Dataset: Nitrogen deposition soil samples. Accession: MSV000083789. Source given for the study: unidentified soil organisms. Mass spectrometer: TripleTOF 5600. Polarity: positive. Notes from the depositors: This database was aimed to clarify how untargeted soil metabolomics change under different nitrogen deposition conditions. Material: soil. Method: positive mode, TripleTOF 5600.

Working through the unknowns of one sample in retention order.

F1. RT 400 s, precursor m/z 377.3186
80.0505 999 C5H6N+
95.0899 86
185.0549 40
209.1504 42
215.0332 86
245.2263 46 C18H29+
256.2706 106
263.2321 72
273.1699 49
280.2678 209
317.1528 52
359.1624 56
359.1758 28
359.2588 111
-> Tentative composition C23H41N2O2+. Estimated probability 0.57.

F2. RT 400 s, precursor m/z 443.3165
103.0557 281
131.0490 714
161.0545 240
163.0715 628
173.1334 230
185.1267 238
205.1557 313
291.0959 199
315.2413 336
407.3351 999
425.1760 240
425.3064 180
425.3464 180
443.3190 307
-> Tentative composition C28H43O4+. Some main peaks are unassigned, so the spectrum may be mixed.

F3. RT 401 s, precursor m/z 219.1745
55.0540 565 C4H7+
77.0391 610 C6H5+
79.0556 469 C6H7+
81.0703 558 C6H9+
91.0526 548
93.0692 414 C7H9+
95.0859 326 C7H11+
105.0723 221
109.0625 275
115.0552 486 C9H7+
117.0680 311
121.0627 895
135.0809 999 C9H11O+ loss of C6H12
159.1201 696
-> Ion C15H23O+, likely [M+H]+ of C15H22O; structure open. Estimated probability 0.70.
